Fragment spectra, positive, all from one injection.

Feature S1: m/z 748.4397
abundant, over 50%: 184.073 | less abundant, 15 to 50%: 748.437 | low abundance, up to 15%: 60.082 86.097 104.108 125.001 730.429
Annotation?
Low-mass fragments fit 86.097 C5H12N+. Ranked ion formulas (unconfirmed): C37H67NO12P+ (score 0.86, explains 83%). Top candidate: [M+H]+ of C37H66NO12P. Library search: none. tR 5.2 min.

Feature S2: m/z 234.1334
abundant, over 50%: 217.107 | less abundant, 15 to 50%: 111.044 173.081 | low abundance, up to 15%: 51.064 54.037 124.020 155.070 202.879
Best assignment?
[M+NH4]+ of C10H16O5; probably Lactone G (AA-DEG), O=C1CCCCC(=O)OCCOCCO1 or a near isomer. tR 5.4 min.
Chance of each structure for C10H16O5 [M+NH4]+: Lactone G (AA-DEG), O=C1CCCCC(=O)OCCOCCO1 (42%); something else (58%)
Peak assignments: 217.107: C10H17O5+ loss of NH3; 173.081: C8H13O4+ loss of C2H7NO; 155.070: C8H11O3+ loss of C2H9NO2; 111.044: C6H7O2+ loss of C4H13NO3

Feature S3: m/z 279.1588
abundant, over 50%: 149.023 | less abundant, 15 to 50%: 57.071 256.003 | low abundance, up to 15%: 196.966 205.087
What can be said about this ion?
C16H23O4+; most likely C16H22O4 as [M+H]+. No structure assigned. tR 5.5 min.
Chance of each structure for C16H22O4 [M+H]+: Dibutyl phthalate, CCCCOC(=O)c1ccccc1C(=O)OCCCC (30%); Diisobutyl phthalate, CC(C)COC(=O)c1ccccc1C(=O)OCC(C)C (6%); something else (64%)
Peak assignments: 149.023: C8H5O3+ loss of C8H18O; 57.071: C4H9+

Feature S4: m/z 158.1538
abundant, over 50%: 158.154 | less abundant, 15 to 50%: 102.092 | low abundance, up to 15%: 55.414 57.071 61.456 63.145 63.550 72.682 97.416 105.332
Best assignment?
C9H20NO+; most likely C9H19NO as [M+H]+. No structure assigned. tR 5.5 min.
Peak assignments: 158.154: C9H20NO+ precursor; 102.092: C5H12NO+ loss of C4H8; 57.071: C4H9+ loss of C5H11NO

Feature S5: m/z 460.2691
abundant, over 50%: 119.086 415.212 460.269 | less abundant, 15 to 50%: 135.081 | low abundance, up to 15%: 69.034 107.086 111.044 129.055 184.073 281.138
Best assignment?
Low-mass fragments fit 119.086 C9H11+, 69.034 C4H5O+. No confident formula. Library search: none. tR 5.6 min.

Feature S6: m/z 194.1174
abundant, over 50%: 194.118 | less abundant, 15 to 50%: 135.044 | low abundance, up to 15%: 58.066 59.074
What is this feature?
[M]+ of C11H16NO2; a weak lead is (4-carboxyphenyl)methyl-trimethylazanium, C[N+](C)(C)Cc1ccc(C(=O)O)cc1 or something close to it. tR 5.8 min.
Chance of each structure for C11H16NO2 [M]+: (4-carboxyphenyl)methyl-trimethylazanium, C[N+](C)(C)Cc1ccc(C(=O)O)cc1 (35%); (3-carboxyphenyl)methyl-trimethylazanium, C[N+](C)(C)Cc1cccc(C(=O)O)c1 (6%); something else (59%)
Peak assignments: 194.118: C11H16NO2+ precursor; 135.044: C8H7O2+ loss of C3H9N; 58.066: C3H8N+ loss of C8H8O2

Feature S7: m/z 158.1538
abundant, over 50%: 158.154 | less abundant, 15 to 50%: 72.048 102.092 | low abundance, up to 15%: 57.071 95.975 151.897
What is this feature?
C9H20NO+; most likely C9H19NO as [M+H]+. No structure assigned. tR 5.9 min.
Chance of each structure for C9H19NO [M+H]+: N,N-dibutylformamide, CCCCN(C=O)CCCC (30%); N-butyl-N-(2-methylpropyl)formamide, CCCCN(C=O)CC(C)C (5%); something else (65%)
Peak assignments: 158.154: C9H20NO+ precursor; 102.092: C5H12NO+ loss of C4H8; 57.071: C4H9+ loss of C5H11NO

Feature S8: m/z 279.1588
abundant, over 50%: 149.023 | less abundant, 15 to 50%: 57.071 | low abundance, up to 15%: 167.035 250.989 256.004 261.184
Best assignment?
[M+H]+ of C16H22O4; a weak lead is Dibutyl phthalate, CCCCOC(=O)c1ccccc1C(=O)OCCCC or something close to it. Class: Benzene and substituted derivatives. tR 5.9 min.
Chance of each structure for C16H22O4 [M+H]+: Dibutyl phthalate, CCCCOC(=O)c1ccccc1C(=O)OCCCC (54%); Diisobutyl phthalate, CC(C)COC(=O)c1ccccc1C(=O)OCC(C)C (11%); something else (35%)
Peak assignments: 149.023: C8H5O3+ loss of C8H18O; 57.071: C4H9+

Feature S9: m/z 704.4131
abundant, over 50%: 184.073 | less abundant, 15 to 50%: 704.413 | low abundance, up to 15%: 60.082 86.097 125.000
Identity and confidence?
Tentative composition C35H63NO11P+. tR 5.9 min.
Peak assignments: 704.413: C35H63NO11P+ precursor; 86.097: C5H12N+

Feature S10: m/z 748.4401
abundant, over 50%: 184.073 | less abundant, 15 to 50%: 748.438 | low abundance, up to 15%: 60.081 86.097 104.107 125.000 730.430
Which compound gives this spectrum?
Low-mass fragments fit 86.097 C5H12N+. Ranked ion formulas (unconfirmed): C37H67NO12P+ (score 0.61, explains 100%); C42H63NNaO9+ (score 0.27, explains 100%). Top candidate: [M+H]+ of C37H66NO12P. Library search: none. tR 5.9 min.

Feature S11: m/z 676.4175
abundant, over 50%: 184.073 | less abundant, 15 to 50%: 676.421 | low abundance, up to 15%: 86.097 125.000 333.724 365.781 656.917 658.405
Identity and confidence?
Probably PC 26:3;O2, C34H62NO10P, as [M+H]+. tR 5.9 min.
Peak assignments: 676.421: C34H63NO10P+ precursor; 86.097: C5H12N+

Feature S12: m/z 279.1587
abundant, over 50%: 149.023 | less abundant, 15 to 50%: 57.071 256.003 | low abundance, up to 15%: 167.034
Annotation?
[M+H]+ of C16H22O4; a weak lead is Dibutyl phthalate, CCCCOC(=O)c1ccccc1C(=O)OCCCC or something close to it. tR 6.4 min.
Chance of each structure for C16H22O4 [M+H]+: Dibutyl phthalate, CCCCOC(=O)c1ccccc1C(=O)OCCCC (54%); Diisobutyl phthalate, CC(C)COC(=O)c1ccccc1C(=O)OCC(C)C (11%); something else (35%)
Peak assignments: 149.023: C8H5O3+ loss of C8H18O; 57.071: C4H9+

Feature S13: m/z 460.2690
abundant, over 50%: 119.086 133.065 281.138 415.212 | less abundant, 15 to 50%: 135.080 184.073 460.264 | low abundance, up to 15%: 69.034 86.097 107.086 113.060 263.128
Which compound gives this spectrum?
Tentative composition C26H38NO6+. tR 6.5 min.
Peak assignments: 415.212: C24H31O6+ loss of C2H7N; 263.128: C15H19O4+ loss of C11H19NO2; 135.080: C9H11O+; 133.065: C9H9O+; 119.086: C9H11+; 113.060: C6H9O2+; 107.086: C8H11+; 86.097: C5H12N+; 69.034: C4H5O+

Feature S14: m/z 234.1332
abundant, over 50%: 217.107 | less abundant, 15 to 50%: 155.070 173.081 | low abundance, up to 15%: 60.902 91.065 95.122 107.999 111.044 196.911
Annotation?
[M+NH4]+ of C10H16O5; probably Lactone G (AA-DEG), O=C1CCCCC(=O)OCCOCCO1 or a near isomer. tR 6.5 min.
Chance of each structure for C10H16O5 [M+NH4]+: Lactone G (AA-DEG), O=C1CCCCC(=O)OCCOCCO1 (42%); something else (58%)
Peak assignments: 217.107: C10H17O5+ loss of NH3; 173.081: C8H13O4+ loss of C2H7NO; 155.070: C8H11O3+ loss of C2H9NO2; 111.044: C6H7O2+ loss of C4H13NO3

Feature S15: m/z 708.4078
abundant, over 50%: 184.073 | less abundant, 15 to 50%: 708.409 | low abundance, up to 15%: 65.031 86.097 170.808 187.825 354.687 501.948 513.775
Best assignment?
Low-mass fragments fit 86.097 C5H12N+. Ranked ion formulas (unconfirmed): C39H59NNaO9+ (score 0.12, explains 47%). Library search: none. tR 6.6 min.

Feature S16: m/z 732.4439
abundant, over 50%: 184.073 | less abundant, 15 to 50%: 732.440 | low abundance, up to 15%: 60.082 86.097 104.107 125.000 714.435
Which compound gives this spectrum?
Tentative composition C37H67NO11P+. tR 6.7 min.
Peak assignments: 732.440: C37H67NO11P+ precursor; 86.097: C5H12N+

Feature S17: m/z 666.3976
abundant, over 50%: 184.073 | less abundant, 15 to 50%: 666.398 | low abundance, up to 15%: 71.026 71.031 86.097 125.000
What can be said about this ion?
Probably PC 24:2;O3, C32H60NO11P, as [M+H]+. tR 6.7 min.
Peak assignments: 666.398: C32H61NO11P+ precursor; 86.097: C5H12N+

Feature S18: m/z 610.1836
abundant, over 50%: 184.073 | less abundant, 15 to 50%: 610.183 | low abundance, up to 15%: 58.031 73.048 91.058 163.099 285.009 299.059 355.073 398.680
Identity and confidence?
Reads as siloxane background ion. This scan alone may not settle the call. tR 6.7 min.

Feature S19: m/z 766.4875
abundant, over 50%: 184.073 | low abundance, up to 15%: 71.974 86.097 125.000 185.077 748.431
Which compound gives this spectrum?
Tentative composition C38H73NO12P+. tR 6.7 min.
Chance of each structure: CCCCCCCCCCOC(=O)CCCC(=O)OCC(COP(=O)([O-])OCC[N+](C)(C)C)OC(=O)CCCC(=O)OCCCCCCCCCC as [M+H]+ (17%); CCCCCCCOC(=O)CCCCCCC(=O)OCC(COP(=O)(O)OCC[N+](C)(C)C)OC(=O)CCCCCCC(=O)OCCCCCCC as [M]+ (9%); something else (74%)
Peak assignments: 86.097: C5H12N+

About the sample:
MS platform: Q Exactive
Study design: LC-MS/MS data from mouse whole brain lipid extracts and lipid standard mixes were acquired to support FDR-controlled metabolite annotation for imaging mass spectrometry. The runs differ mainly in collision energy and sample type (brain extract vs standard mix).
This injection: run type: standard; method: reverse phase LC, Q Exactive, positive mode; material: lipid standard mix
Dataset: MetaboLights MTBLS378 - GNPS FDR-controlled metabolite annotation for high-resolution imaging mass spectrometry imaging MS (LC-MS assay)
